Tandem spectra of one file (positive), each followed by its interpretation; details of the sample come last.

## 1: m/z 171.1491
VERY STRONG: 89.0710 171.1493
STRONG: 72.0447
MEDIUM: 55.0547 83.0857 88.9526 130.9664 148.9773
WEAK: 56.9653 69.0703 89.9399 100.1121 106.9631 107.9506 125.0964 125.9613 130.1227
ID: Likely formula C9H18N2O ([M+H]+, ion C9H19N2O+). Retention 146 s.
Possible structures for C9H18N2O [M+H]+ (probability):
- 3-Cyclohexyl-1,1-dimethylurea, CN(C)C(=O)NC1CCCCC1: 0.27
- not listed: 0.73
Peaks:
- 171.1493 precursor
- 100.1121 C6H14N+ (loss of C3H5NO)
- 89.0710 C3H9N2O+ (loss of C6H10)
- 83.0857 C6H11+ (loss of C3H8N2O)
- 72.0447 C3H6NO+ (loss of C6H13N)
- 55.0547 C4H7+ (loss of C5H12N2O)

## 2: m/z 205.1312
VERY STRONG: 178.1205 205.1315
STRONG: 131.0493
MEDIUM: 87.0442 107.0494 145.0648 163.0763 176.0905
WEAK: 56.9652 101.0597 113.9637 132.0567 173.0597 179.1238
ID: Composition C10H18N2NaO+; not identified further. This scan alone may not settle the call. Retention 151 s.
Peaks:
- 205.1315 precursor
- 178.1205 C9H17NNaO+ (loss of HCN)
- 107.0494 C7H7O+ (loss of C3H11N2Na)

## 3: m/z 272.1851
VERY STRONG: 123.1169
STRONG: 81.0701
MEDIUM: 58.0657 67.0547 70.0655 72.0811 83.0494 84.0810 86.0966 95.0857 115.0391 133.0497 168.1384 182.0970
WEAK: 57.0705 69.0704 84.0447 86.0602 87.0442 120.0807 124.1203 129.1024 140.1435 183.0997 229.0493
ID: Tentatively CC1(C)CC(OC(=O)CCCC(=O)O)CC(C)(C)N1 (C14H25NO4, [M+H]+). Retention 138 s.
Possible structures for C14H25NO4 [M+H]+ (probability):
- CC1(C)CC(OC(=O)CCCC(=O)O)CC(C)(C)N1: 0.60
- CC(CC(=O)OC1CC(C)(C)NC(C)(C)C1)C(=O)O: 0.04
- COC(=O)CCC(=O)OC1CC(C)(C)NC(C)(C)C1: 0.03
- not listed: 0.33
Peaks:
- 168.1384 C10H18NO+ (loss of C4H8O3)
- 133.0497 C5H9O4+ (loss of C9H17N)
- 123.1169 C9H15+ (loss of C5H11NO4)
- 115.0391 C5H7O3+ (loss of C9H19NO)
- 95.0857 C7H11+ (loss of C7H15NO4)
- 86.0966 C5H12N+ (loss of C9H14O4)
- 84.0810 C5H10N+ (loss of C9H16O4)
- 83.0494 C5H7O+ (loss of C9H19NO3)
- 81.0701 C6H9+ (loss of C8H17NO4)
- 72.0811 C4H10N+
- 70.0655 C4H8N+
- 67.0547 C5H7+
- 58.0657 C3H8N+
- 57.0705 C4H9+

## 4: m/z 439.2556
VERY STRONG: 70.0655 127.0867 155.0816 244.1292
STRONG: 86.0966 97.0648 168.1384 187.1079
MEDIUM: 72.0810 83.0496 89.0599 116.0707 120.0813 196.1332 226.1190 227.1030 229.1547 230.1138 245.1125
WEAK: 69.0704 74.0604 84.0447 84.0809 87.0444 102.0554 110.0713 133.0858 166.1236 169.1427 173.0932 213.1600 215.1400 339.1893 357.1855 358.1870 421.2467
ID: Likely formula C21H34N4O6 ([M+H]+, ion C21H35N4O6+). Retention 152 s.
Possible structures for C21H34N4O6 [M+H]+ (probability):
- CCCC=CC(=O)NC(C(=O)NCC(=O)N1CCCC1C(=O)NC(C)C(=O)O)C(C)C (in silico): 0.12
- not listed: 0.88
Peaks:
- 421.2467 C21H33N4O5+ (loss of H2O)
- 245.1125 C10H17N2O5+ (loss of C11H18N2O)
- 244.1292 C10H18N3O4+ (loss of C11H17NO2)
- 230.1138 C9H16N3O4+
- 229.1547 C11H21N2O3+
- 227.1030 C10H15N2O4+
- 226.1190 C10H16N3O3+
- 215.1400 C10H19N2O3+
- 196.1332 C11H18NO2+
- 187.1079 C8H15N2O3+
- 173.0932 C7H13N2O3+
- 168.1384 C10H18NO+
- 155.0816 C7H11N2O2+
- 127.0867 C6H11N2O+
- 120.0813 C8H10N+
- 116.0707 C5H10NO2+
- 110.0713 C5H8N3+
- 97.0648 C6H9O+
- 86.0966 C5H12N+
- 84.0447 C4H6NO+
- 83.0496 C5H7O+
- 72.0810 C4H10N+
- 70.0655 C4H8N+

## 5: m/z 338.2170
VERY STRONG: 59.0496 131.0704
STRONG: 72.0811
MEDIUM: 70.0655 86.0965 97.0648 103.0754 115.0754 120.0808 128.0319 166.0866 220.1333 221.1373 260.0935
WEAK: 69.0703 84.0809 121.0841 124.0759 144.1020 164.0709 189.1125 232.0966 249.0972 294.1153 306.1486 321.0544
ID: Best ion formula, uncertain: C15H32NO7+. Retention 152 s.
Peaks:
- 220.1333 C13H18NO2+ (loss of C2H14O5)
- 189.1125 C9H17O4+ (loss of C6H15NO3)
- 166.0866 C9H12NO2+ (loss of C6H20O5)
- 164.0709 C9H10NO2+ (loss of C6H22O5)
- 131.0704 C6H11O3+
- 115.0754 C6H11O2+
- 103.0754 C5H11O2+
- 97.0648 C6H9O+
- 59.0496 C3H7O+

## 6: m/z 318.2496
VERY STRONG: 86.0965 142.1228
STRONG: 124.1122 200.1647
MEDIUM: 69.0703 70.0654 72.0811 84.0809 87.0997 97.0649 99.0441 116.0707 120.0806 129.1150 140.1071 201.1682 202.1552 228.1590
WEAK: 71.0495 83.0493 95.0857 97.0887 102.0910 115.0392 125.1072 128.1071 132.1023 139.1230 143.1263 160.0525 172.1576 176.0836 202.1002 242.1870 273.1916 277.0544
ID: Fragments with one fitting formula: 116.0707 C5H10NO2+, 97.0649 C6H9O+, 86.0965 C5H12N+, 84.0809 C5H10N+, 72.0811 C4H10N+, 70.0654 C4H8N+, 69.0703 C5H9+. Retention 158 s.

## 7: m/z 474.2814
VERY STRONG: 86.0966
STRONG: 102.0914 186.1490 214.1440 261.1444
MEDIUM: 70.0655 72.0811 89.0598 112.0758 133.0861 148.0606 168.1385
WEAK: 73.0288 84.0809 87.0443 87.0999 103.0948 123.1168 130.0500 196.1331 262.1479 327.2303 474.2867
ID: Likely formula C22H39N3O8 ([M+H]+, ion C22H40N3O8+). Retention 150 s.
Peaks:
- 474.2867 precursor
- 261.1444 C11H21N2O5+
- 214.1440 C11H20NO3+
- 186.1490 C10H20NO2+
- 168.1385 C10H18NO+
- 148.0606 C5H10NO4+
- 133.0861 C6H13O3+
- 123.1168 C9H15+
- 112.0758 C6H10NO+
- 102.0914 C5H12NO+
- 89.0598 C4H9O2+
- 86.0966 C5H12N+
- 72.0811 C4H10N+
- 70.0655 C4H8N+

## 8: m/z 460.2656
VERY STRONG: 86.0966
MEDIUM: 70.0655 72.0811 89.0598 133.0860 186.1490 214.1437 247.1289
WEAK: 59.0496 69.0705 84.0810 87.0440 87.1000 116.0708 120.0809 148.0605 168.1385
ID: Formula candidates: C21H38N3O8+ 0.24. Fragments with one fitting formula: 89.0598 C4H9O2+, 86.0966 C5H12N+, 72.0811 C4H10N+, 70.0655 C4H8N+. Retention 156 s.

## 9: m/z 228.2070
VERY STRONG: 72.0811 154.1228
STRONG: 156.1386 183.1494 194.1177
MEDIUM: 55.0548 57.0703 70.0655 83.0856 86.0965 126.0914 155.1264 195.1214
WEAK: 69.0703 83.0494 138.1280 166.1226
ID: Best ion formula, uncertain: C12H26N3O+. Retention 151 s.
Peaks:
- 183.1494 C10H19N2O+ (loss of C2H7N)
- 156.1386 C9H18NO+ (loss of C3H8N2)
- 154.1228 C9H16NO+ (loss of C3H10N2)
- 126.0914 C7H12NO+ (loss of C5H14N2)
- 86.0965 C5H12N+ (loss of C7H14N2O)
- 83.0856 C6H11+ (loss of C6H15N3O)
- 83.0494 C5H7O+ (loss of C7H19N3)
- 72.0811 C4H10N+ (loss of C8H16N2O)
- 70.0655 C4H8N+ (loss of C8H18N2O)
- 57.0703 C4H9+ (loss of C8H17N3O)
- 55.0548 C4H7+ (loss of C8H19N3O)

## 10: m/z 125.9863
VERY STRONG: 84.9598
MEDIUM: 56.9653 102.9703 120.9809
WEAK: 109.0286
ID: Probably not a sample metabolite as such: calcium adduct ion, CaC3H4NO2+. Retention 144 s.

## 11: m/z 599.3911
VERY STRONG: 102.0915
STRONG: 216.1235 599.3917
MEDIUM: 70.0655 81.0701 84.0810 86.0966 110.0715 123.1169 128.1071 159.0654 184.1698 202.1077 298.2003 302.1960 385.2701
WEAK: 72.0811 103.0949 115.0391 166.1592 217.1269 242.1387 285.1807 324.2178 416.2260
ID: Formula candidates: C31H55N2O9+ 0.22. Fragments with one fitting formula: 128.1071 C7H14NO+, 123.1169 C9H15+, 102.0915 C5H12NO+, 86.0966 C5H12N+, 84.0810 C5H10N+, 81.0701 C6H9+, 70.0655 C4H8N+. Retention 141 s.

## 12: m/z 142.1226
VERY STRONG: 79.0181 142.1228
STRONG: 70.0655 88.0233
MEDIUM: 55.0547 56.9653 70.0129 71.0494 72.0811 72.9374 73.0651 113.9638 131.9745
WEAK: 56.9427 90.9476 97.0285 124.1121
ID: Best ion formula, uncertain: C8H16NO+. Another ion of the same compound would help confirm this. Much of the strong signal is not assigned to this ion. Retention 157 s.

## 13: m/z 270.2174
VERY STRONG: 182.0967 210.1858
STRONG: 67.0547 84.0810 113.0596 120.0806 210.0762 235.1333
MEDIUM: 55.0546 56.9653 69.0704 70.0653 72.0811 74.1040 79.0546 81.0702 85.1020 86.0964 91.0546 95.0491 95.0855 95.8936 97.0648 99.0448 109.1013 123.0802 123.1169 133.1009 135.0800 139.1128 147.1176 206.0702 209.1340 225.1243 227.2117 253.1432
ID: Likely formula C14H27N3O2 ([M+H]+, ion C14H28N3O2+). This scan alone may not settle the call. Retention 156 s.
Peaks:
- 227.2117 C13H27N2O+ (loss of HNCO)
- 210.1858 C13H24NO+ (loss of CH4N2O)
- 147.1176 C11H15+ (loss of C3H13N3O2)
- 139.1128 C9H15O+ (loss of C5H13N3O)
- 135.0800 C9H11O+ (loss of C5H17N3O)
- 133.1009 C10H13+ (loss of C4H15N3O2)
- 123.1169 C9H15+ (loss of C5H13N3O2)
- 123.0802 C8H11O+ (loss of C6H17N3O)
- 120.0806 C8H10N+ (loss of C6H18N2O2)
- 113.0596 C6H9O2+ (loss of C8H19N3)
- 109.1013 C8H13+ (loss of C6H15N3O2)
- 99.0448 C5H7O2+ (loss of C9H21N3)
- 97.0648 C6H9O+ (loss of C8H19N3O)
- 95.0855 C7H11+ (loss of C7H17N3O2)
- 95.0491 C6H7O+ (loss of C8H21N3O)
- 91.0546 C7H7+ (loss of C7H21N3O2)
- 86.0964 C5H12N+ (loss of C9H16N2O2)
- 85.1020 C6H13+ (loss of C8H15N3O2)
- 84.0810 C5H10N+ (loss of C9H18N2O2)
- 81.0702 C6H9+ (loss of C8H19N3O2)
- 79.0546 C6H7+ (loss of C8H21N3O2)
- 72.0811 C4H10N+ (loss of C10H18N2O2)
- 70.0653 C4H8N+
- 69.0704 C5H9+
- 67.0547 C5H7+
- 55.0546 C4H7+

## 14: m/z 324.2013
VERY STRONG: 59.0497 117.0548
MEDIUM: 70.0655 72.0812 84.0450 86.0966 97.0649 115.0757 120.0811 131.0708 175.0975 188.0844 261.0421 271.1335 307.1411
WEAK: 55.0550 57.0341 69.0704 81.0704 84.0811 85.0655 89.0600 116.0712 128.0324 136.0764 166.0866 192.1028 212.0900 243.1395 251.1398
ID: Best ion formula, uncertain: C14H30NO7+. Another ion of the same compound would help confirm this. Retention 140 s.
Peaks:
- 175.0975 C8H15O4+ (loss of C6H15NO3)
- 131.0708 C6H11O3+ (loss of C8H19NO4)
- 120.0811 C8H10N+
- 117.0548 C5H9O3+
- 115.0757 C6H11O2+
- 97.0649 C6H9O+
- 86.0966 C5H12N+
- 84.0450 C4H6NO+
- 72.0812 C4H10N+
- 70.0655 C4H8N+
- 59.0497 C3H7O+

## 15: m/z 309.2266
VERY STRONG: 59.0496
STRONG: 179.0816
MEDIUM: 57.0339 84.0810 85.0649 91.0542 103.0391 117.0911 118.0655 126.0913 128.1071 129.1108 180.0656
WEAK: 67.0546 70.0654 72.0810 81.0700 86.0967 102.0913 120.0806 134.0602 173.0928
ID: Fragments with one fitting formula: 128.1071 C7H14NO+, 117.0911 C6H13O2+, 103.0391 C4H7O3+, 91.0542 C7H7+, 85.0649 C5H9O+, 84.0810 C5H10N+, 59.0496 C3H7O+, 57.0339 C3H5O+. Retention 149 s.

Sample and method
Source given for the study: environmental samples
MS platform: Q Exactive
Preparation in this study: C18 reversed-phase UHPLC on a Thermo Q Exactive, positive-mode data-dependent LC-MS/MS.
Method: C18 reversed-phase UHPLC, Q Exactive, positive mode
Study: EMP 500 Metabolomics
